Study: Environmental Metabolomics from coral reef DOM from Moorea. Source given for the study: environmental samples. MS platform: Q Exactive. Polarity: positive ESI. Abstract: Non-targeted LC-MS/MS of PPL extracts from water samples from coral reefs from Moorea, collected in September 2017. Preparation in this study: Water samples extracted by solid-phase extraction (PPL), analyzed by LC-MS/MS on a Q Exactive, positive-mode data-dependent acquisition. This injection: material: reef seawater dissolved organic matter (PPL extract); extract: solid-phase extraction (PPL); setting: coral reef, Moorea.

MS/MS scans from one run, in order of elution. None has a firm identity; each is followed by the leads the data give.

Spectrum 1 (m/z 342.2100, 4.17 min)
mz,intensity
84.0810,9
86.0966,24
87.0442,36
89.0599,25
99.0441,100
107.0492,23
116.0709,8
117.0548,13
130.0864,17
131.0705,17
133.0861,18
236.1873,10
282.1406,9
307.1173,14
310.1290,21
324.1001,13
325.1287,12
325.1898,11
Small ions: 133.0861 C6H13O3+, 131.0705 C6H11O3+, 130.0864 C6H12NO2+, 117.0548 C5H9O3+, 116.0709 C5H10NO2+, 107.0492 C7H7O+, 99.0441 C5H7O2+, 89.0599 C4H9O2+, 87.0442 C4H7O2+, 86.0966 C5H12N+, 84.0810 C5H10N+. Possible markers: 133.0861 (polyethylene glycol unit), 89.0599 (polyethylene glycol unit), 86.0966 (leucine or isoleucine immonium).

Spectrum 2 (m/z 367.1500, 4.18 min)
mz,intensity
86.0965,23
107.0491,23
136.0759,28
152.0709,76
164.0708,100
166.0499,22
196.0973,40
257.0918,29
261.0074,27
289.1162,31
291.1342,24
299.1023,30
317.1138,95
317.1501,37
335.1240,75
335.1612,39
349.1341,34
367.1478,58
Tentative formulas, best first: C17H23N2O7+, score 0.51. If right, neutral C17H22N2O7, [M+H]+. Under C17H23N2O7+: main product ions: 335.1240 C16H19N2O6+, 317.1138 C16H17N2O5+, 299.1023 C16H15N2O4+, 291.1342 C15H19N2O4+, 257.0918 C14H13N2O3+, 196.0973 C10H14NO3+, 166.0499 C8H8NO3+, 164.0708 C9H10NO2+, 152.0709 C8H10NO2+, 136.0759 C8H10NO+, 107.0491 C7H7O+, 86.0965 C5H12N+. Mass differences fit CH4O to 335.1240, C8H13NO5 to 164.0708.

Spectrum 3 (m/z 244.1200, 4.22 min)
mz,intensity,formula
87.0442,5,C4H7O2+
115.0390,35,C5H7O3+
124.0757,8,C7H10NO+
130.0863,17,C6H12NO2+
152.0706,5,C8H10NO2+ loss of C3H8O3
184.0969,15,C9H14NO3+ loss of C2H4O2
212.0918,100,C10H14NO4+ loss of CH4O
244.1179,6,C11H18NO5+ (precursor)
Ion C11H18NO5+, likely [M+H]+ of C11H17NO5; structure open. Confidence 0.84.

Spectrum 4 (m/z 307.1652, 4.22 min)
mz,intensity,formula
84.0809,4,C5H10N+
86.0966,6,C5H12N+
107.0493,6,C7H7O+
120.0808,5,C8H10N+
180.1246,7,
229.0975,4,C13H13N2O2+ loss of C3H10O2
229.1341,9,C14H17N2O+ loss of C2H6O3
243.1126,6,C14H15N2O2+ loss of C2H8O2
247.1111,5,
247.1480,5,
257.1287,12,C15H17N2O2+ loss of CH6O2
261.1607,5,C15H21N2O2+ loss of CH2O2
263.1407,4,
275.1034,15,
275.1394,30,C15H19N2O3+ loss of CH4O
289.1179,7,
289.1544,28,C16H21N2O3+ loss of H2O
307.1653,100,C16H23N2O4+ (precursor)
Ion C16H23N2O4+, likely [M+H]+ of C16H22N2O4; structure open. Confidence 0.78.
Structure candidates for C16H22N2O4 [M+H]+, most likely first: Diatretol, COC1(CC(C)C)NC(=O)C(O)(Cc2ccccc2)NC1=O 10%; not listed 90%

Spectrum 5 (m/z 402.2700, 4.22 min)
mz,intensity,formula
84.0810,3,
86.0966,6,
87.0441,4,C4H7O2+
89.0599,75,C4H9O2+
103.0755,100,C5H11O2+
107.0494,3,
129.1019,3,
133.0861,57,C6H13O3+
147.1018,39,C7H15O3+
173.1287,3,
177.1126,18,C8H17O4+
221.1389,3,
303.1223,2,
321.1330,2,
341.2177,3,
349.1281,3,
367.1398,4,
385.2437,26,C17H37O9+ loss of NH3
Likely COCCOCCOCCOCCOCCOCCOCCOCCO (C17H36O9, [M+NH4]+). Likely class: Organooxygen compounds. Confidence 0.76.
Structure candidates for C17H36O9 [M+NH4]+, most likely first: COCCOCCOCCOCCOCCOCCOCCOCCO 76%; not listed 24%

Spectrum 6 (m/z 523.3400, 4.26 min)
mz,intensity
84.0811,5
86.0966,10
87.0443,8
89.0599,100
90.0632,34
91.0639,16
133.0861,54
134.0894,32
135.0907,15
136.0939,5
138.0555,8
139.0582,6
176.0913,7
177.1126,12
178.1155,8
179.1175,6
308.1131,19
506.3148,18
Mass differences fit NH3 to 506.3148. Small ions: 138.0555 C7H8NO2+, 133.0861 C6H13O3+, 89.0599 C4H9O2+, 87.0443 C4H7O2+, 86.0966 C5H12N+. Possible markers: 133.0861 (polyethylene glycol unit), 89.0599 (polyethylene glycol unit).

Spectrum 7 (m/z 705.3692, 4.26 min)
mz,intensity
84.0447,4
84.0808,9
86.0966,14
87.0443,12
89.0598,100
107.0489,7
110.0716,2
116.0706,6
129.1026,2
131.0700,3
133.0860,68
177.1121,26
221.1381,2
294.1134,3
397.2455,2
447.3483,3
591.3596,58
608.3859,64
Small ions: 133.0860 C6H13O3+, 116.0706 C5H10NO2+, 107.0489 C7H7O+, 89.0598 C4H9O2+, 87.0443 C4H7O2+, 86.0966 C5H12N+, 84.0808 C5H10N+. Possible markers: 133.0860 (polyethylene glycol unit), 89.0598 (polyethylene glycol unit).

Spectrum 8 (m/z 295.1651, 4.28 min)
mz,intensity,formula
107.0492,4,
120.0446,7,C7H6NO+
130.0652,4,
131.0686,10,
149.0712,4,C8H9N2O+
150.0554,6,C8H8NO2+
150.0747,5,
151.0585,8,
165.0660,12,C8H9N2O2+
166.0695,15,
167.0819,4,
168.0851,6,
229.0975,5,C13H13N2O2+ loss of C2H10O2
230.1052,6,
235.0947,4,
245.1287,91,C14H17N2O2+ loss of CH6O2
263.1035,16,
263.1392,100,C14H19N2O3+ loss of CH4O
Tentative composition C15H23N2O4+. Another ion of the same compound would help confirm this. Confidence 0.70.

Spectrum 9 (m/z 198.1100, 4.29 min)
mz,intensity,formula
95.0857,11,C7H11+
110.0681,6,
110.0964,8,C7H12N+ loss of C3H4O3
120.0810,11,C8H10N+ loss of C2H6O3
121.0649,12,C8H9O+ loss of C2H7NO2
123.0806,7,C8H11O+ loss of C2H5NO2
124.0759,84,C7H10NO+ loss of C3H6O2
137.0602,12,C8H9O2+ loss of C2H7NO
138.0547,10,C7H8NO2+ loss of C3H8O
138.0636,64,
138.0915,48,C8H12NO+ loss of C2H4O2
139.0757,7,C8H11O2+ loss of C2H5NO
148.0758,11,C9H10NO+ loss of CH6O2
152.1065,8,C9H14NO+ loss of CH2O2
166.0496,8,
166.0866,100,C9H12NO2+ loss of CH4O
180.1003,14,
198.1124,99,C10H16NO3+ (precursor)
Ion C10H16NO3+, likely [M+H]+ of C10H15NO3; structure open. Confidence 0.80.

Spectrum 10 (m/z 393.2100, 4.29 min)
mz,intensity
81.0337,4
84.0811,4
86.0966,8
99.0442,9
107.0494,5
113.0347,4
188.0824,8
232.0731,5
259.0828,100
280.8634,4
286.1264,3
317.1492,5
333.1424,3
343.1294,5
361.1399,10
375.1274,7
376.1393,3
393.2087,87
Tentative composition C16H34NaO9+. Another ion of the same compound would help confirm this.

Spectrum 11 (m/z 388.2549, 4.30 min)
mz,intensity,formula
86.0966,7,
87.0442,100,C4H7O2+
89.0599,9,C4H9O2+
95.0494,3,
107.0495,2,
113.0598,8,C6H9O2+
115.0391,3,
117.0910,4,
131.0704,27,C6H11O3+
133.0860,5,C6H13O3+
175.0969,6,C8H15O4+
176.0921,3,
201.1123,2,
219.1229,13,
307.1765,6,C14H27O7+ loss of C2H11NO2
325.1293,2,
353.1245,4,
388.2523,3,C16H38NO9+ (precursor)
Tentatively Octaethylene glycol, OCCOCCOCCOCCOCCOCCOCCOCCO (C16H34O9, [M+NH4]+). Likely class: Organooxygen compounds. Confidence 0.58.
Structure candidates for C16H34O9 [M+NH4]+, most likely first: Octaethylene glycol, OCCOCCOCCOCCOCCOCCOCCOCCO 58%; not listed 42%

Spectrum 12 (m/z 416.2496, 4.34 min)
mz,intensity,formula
87.0442,3,
89.0598,32,C4H9O2+
117.0547,100,C5H9O3+
133.0861,24,C6H13O3+
161.0811,11,C7H13O4+
177.1124,7,C8H17O4+
399.2225,9,C17H35O10+ loss of NH3
Tentatively COC(=O)COCCOCCOCCOCCOCCOCCOCCO or a related isomer (C17H34O10, [M+NH4]+). Likely class: Carboxylic acids and derivatives. Confidence 0.52.
Structure candidates for C17H34O10 [M+NH4]+, most likely first: COC(=O)COCCOCCOCCOCCOCCOCCOCCO 38%; not listed 62%

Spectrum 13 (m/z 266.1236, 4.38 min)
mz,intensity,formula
111.0077,4,
129.0183,100,C5H5O4+
139.0027,3,
147.0289,6,C5H7O5+
157.0133,3,
185.0810,73,C9H13O4+ loss of CH7NO3
203.0915,22,C9H15O5+ loss of CH5NO2
Tentatively 2-(2-butoxy-2-oxoethyl)-2-hydroxybutanedioic acid, CCCCOC(=O)CC(O)(CC(=O)O)C(=O)O (C10H16O7, [M+NH4]+). Likely class: Carboxylic acids and derivatives. Confidence 0.60.
Structure candidates for C10H16O7 [M+NH4]+, most likely first: 2-(2-butoxy-2-oxoethyl)-2-hydroxybutanedioic acid, CCCCOC(=O)CC(O)(CC(=O)O)C(=O)O 60%; not listed 40%

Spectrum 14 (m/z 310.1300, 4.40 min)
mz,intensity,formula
102.0551,5,C4H8NO2+
107.0493,20,C7H7O+
116.0707,6,C5H10NO2+
121.0650,5,C8H9O+
134.0364,100,C8H6O2+•
135.0441,3,
143.0340,5,C6H7O4+
149.0599,6,C9H9O2+
167.0705,12,C9H11O3+
177.0549,17,C10H9O3+
203.0578,11,C11H9NO3+•
204.0658,4,
218.1178,3,
246.1129,3,
264.1016,6,
282.1124,11,
292.1183,18,C15H18NO5+ loss of H2O
292.1522,2,
Ion C15H20NO6+, likely [M+H]+ of C15H19NO6; structure open. Confidence 0.90.

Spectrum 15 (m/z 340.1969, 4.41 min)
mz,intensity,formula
86.0965,9,C5H12N+
107.0493,28,C7H7O+
117.0547,100,C5H9O3+
120.0808,10,C8H10N+
133.0497,26,C5H9O4+
161.0812,6,C7H13O4+
166.0864,20,C9H12NO2+
208.1196,62,
222.1353,8,
234.1806,17,
250.1299,32,
280.1412,12,
295.1393,8,C12H23O8+ loss of C2H7N
308.1134,8,
322.1294,8,
322.1672,7,
323.1538,6,
340.1989,81,C14H30NO8+ (precursor)
Tentative composition C14H30NO8+. A better scan would help confirm this. Confidence 0.74.
